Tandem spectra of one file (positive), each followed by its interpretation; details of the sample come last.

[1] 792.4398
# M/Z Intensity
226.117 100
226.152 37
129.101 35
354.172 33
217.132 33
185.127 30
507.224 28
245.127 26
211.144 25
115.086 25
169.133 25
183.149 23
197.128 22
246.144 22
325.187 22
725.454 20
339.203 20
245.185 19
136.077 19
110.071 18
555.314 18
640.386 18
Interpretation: Fragments with one fitting formula: 169.133 C9H17N2O+, 115.086 C5H11N2O+, 110.071 C5H8N3+. Retention 4.5 min.

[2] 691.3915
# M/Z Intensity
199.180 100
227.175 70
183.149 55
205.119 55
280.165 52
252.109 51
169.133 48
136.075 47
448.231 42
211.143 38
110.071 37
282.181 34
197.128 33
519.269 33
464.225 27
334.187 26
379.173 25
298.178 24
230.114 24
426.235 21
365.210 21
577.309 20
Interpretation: Fragments with one fitting formula: 169.133 C9H17N2O+. Retention 4.0 min.

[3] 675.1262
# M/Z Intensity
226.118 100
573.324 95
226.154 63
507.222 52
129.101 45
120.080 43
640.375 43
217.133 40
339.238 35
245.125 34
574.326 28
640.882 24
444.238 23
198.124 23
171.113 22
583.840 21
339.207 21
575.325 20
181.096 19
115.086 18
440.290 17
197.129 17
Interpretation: Fragments with one fitting formula: 120.080 C8H10N+, 115.086 C5H11N2O+. Retention 4.2 min.

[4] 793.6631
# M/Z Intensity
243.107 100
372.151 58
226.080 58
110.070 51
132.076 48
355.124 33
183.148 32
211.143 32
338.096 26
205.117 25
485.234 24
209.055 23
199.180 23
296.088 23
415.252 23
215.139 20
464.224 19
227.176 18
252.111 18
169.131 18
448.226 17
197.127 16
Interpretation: No confident match or formula. Retention 4.0 min.

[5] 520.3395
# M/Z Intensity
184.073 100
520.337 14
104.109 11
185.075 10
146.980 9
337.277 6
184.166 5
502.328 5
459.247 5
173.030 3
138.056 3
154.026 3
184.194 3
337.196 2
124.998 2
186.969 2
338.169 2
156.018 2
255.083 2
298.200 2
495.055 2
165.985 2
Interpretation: Tentatively the lipid LPC 18:2 (C26H50NO7P, [M+H]+). (p = 0.52). Retention 6.4 min.
Peak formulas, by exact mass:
  520.337 precursor
  502.328 C26H49NO6P+ loss of H2O
  184.073 C5H15NO4P+

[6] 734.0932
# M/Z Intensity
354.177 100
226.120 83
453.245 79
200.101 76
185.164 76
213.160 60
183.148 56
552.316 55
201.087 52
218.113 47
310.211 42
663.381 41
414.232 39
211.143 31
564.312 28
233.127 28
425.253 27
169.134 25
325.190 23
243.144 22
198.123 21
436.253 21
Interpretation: Fragments with one fitting formula: 169.134 C9H17N2O+. Retention 3.8 min.

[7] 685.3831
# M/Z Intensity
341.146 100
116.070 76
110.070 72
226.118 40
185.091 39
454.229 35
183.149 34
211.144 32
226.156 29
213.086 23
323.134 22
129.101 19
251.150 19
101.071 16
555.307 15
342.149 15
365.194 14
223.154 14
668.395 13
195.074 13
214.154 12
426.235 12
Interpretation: Fragments with one fitting formula: 116.070 C5H10NO2+, 101.071 C4H9N2O+. Retention 4.4 min.

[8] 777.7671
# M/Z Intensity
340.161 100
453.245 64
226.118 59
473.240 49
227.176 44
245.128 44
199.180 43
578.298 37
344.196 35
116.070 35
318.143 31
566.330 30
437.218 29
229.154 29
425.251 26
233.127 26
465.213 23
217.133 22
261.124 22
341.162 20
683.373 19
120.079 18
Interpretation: Fragments with one fitting formula: 116.070 C5H10NO2+. Retention 5.1 min.

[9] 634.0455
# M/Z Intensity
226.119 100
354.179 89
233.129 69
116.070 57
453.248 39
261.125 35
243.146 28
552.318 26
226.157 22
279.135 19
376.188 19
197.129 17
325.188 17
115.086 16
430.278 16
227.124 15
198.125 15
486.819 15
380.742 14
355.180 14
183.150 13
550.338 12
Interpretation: Fragments with one fitting formula: 116.070 C5H10NO2+, 115.086 C5H11N2O+. Retention 3.9 min.

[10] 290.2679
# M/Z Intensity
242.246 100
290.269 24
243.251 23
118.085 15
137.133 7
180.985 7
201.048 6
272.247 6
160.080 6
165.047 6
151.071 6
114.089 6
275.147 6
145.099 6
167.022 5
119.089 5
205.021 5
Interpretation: Composition C16H36NO3+; not identified further. This scan alone may not settle the call. (p = 0.92). Retention 5.4 min.
Peak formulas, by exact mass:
  290.269 precursor
  242.246 C15H32NO+ loss of CH4O2
  137.133 C10H17+ loss of C6H19NO3
Structure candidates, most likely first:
  16-hydroxypalmitic acid, O=C(O)CCCCCCCCCCCCCCCO as [M+NH4]+: 0.06
  N,N-bis(2-hydroxyethyl)dodecan-1-amine oxide, CCCCCCCCCCCC[N+]([O-])(CCO)CCO as [M+H]+: 0.04
  hydroxyhexadecanoate, CCCCCCCCCCCCCCC(O)C(=O)O as [M+NH4]+: 0.03
  other: 0.87

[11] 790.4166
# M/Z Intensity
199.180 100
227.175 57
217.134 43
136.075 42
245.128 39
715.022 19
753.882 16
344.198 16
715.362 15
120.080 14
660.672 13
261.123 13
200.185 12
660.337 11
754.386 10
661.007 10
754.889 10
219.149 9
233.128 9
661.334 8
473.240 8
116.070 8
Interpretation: Fragments with one fitting formula: 120.080 C8H10N+, 116.070 C5H10NO2+. Retention 5.1 min.

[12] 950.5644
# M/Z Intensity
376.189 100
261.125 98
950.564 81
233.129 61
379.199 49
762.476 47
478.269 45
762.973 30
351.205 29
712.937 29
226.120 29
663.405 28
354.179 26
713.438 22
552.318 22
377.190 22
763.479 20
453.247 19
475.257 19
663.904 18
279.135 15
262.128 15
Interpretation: No confident match or formula. Retention 3.9 min.

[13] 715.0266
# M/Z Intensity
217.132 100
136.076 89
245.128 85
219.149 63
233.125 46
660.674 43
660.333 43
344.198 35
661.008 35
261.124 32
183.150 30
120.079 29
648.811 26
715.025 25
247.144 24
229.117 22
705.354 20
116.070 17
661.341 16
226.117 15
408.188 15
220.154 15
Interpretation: Fragments with one fitting formula: 136.076 C8H10NO+, 116.070 C5H10NO2+. Retention 4.9 min.

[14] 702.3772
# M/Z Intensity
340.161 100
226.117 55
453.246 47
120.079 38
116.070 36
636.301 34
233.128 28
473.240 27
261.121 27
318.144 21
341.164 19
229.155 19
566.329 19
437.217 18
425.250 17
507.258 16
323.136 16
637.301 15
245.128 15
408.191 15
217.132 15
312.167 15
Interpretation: Fragments with one fitting formula: 116.070 C5H10NO2+. Retention 4.9 min.

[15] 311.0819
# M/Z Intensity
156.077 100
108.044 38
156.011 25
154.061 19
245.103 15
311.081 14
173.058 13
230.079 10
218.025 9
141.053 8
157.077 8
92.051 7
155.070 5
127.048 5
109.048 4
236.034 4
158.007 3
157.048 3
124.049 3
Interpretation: [M+H]+ of C12H14N4O4S, probably Sulfadimethoxine, COc1cc(NS(=O)(=O)c2ccc(N)cc2)nc(OC)n1. Class: Benzene and substituted derivatives. (p = 0.78). Retention 3.9 min.
Peak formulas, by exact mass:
  311.081 precursor
  245.103 C12H13N4O2+ loss of H2O2S
  173.058 C9H7N3O+•
  156.077 C6H10N3O2+ from *Nc1cc(OC)nc(OC)n1
  156.011 C6H6NO2S+ from *S(=O)(=O)c1ccc(N)cc1
  155.070 C8H11O3+ loss of C4H4N4OS
  154.061 C6H8N3O2+ from *Nc1cc(OC)nc(OC)n1
  108.044 C6H6NO+
Structure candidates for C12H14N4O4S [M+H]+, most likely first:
  Sulfadimethoxine, COc1cc(NS(=O)(=O)c2ccc(N)cc2)nc(OC)n1: 0.78
  sulphamoprine, COc1cc(OC)nc(NS(=O)(=O)c2ccc(N)cc2)n1: 0.09
  Sulfadoxine, COc1ncnc(NS(=O)(=O)c2ccc(N)cc2)c1OC: 0.05
  other: 0.08

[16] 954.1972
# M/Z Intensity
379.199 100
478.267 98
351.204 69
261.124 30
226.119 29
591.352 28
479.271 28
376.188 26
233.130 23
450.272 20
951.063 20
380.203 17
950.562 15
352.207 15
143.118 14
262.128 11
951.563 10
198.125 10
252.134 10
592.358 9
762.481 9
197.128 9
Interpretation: Fragments with one fitting formula: 143.118 C7H15N2O+. Retention 3.9 min.

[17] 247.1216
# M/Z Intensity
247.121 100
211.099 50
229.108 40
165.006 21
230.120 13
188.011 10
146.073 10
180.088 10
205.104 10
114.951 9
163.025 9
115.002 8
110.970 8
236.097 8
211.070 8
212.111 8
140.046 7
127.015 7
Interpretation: Precursor loses 2 H2O to 211.099. Retention 6.2 min.

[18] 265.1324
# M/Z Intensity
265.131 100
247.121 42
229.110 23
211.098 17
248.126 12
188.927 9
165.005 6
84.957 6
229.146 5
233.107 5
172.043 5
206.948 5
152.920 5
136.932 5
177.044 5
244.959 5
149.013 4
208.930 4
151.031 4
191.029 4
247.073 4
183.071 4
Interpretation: Precursor loses H2O to 247.121, 2 H2O to 229.110. Retention 6.3 min.

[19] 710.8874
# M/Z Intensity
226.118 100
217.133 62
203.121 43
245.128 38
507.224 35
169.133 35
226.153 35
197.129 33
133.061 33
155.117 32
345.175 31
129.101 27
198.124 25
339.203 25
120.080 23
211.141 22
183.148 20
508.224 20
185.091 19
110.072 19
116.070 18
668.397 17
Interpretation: Fragments with one fitting formula: 120.080 C8H10N+, 116.070 C5H10NO2+. Retention 4.4 min.

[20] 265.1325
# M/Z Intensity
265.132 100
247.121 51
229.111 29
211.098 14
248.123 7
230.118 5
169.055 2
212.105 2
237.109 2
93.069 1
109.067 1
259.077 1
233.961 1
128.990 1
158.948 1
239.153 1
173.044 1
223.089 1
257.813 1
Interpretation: Tentative composition C17H17N2O+. This scan alone may not settle the call. (p = 0.77). Retention 6.1 min.
Peak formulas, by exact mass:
  265.132 precursor
  247.121 C17H15N2+ loss of H2O
  211.098 C14H13NO+•

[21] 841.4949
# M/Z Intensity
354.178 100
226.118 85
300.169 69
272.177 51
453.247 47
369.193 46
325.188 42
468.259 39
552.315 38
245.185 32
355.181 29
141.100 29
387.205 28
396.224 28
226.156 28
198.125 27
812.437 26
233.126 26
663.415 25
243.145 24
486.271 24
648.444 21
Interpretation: No confident match or formula. Retention 4.4 min.

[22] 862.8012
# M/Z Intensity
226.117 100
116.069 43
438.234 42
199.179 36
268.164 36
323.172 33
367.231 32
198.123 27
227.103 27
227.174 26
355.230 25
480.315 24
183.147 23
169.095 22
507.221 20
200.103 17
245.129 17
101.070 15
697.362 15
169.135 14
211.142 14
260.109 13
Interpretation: Unassigned. Retention 4.3 min.

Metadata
Organism or sample type: Homo sapiens
MS platform: maXis
Run details: method: positive ESI, C18 RP-UPLC, maXis Impact, 10 uL injection; clinical group: healthy; extract: methanol-water (4:1); material: breast milk
Repository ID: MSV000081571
